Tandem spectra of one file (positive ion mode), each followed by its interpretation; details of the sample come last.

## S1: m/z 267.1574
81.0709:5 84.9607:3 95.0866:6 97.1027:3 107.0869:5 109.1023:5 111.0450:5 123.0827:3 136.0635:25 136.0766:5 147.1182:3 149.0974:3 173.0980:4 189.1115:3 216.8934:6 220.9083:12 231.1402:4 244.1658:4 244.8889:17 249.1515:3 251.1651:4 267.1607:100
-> Ion formula C15H23O4+; adduct and structure open. A better scan would help confirm this. Retention time: 145 s.

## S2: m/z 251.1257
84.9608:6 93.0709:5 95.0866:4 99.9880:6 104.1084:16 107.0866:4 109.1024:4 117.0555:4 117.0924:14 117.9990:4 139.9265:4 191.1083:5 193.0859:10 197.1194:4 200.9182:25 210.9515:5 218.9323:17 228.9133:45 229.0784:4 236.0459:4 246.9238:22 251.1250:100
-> Ion formula probably C12H20NaO4+. This ion alone may not settle the call. Retention time: 146 s.

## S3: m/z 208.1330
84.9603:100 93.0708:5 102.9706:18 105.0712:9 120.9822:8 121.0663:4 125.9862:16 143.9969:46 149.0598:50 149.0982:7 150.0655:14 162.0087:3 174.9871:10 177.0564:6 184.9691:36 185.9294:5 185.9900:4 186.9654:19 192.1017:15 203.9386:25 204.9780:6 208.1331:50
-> Ion formula probably C12H18NO2+. Some main peaks are unassigned, so the spectrum may be mixed. Retention time: 145 s.

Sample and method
Organism listed for the study: Homo sapiens
MS platform: Q Exactive
Preparation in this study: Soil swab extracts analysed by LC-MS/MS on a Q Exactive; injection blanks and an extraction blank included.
Setting: pine forest
Material: soil beneath corpse left hip
Treatment: corpse decomposition
Health: post rupture
Time: 8 days since placement
Data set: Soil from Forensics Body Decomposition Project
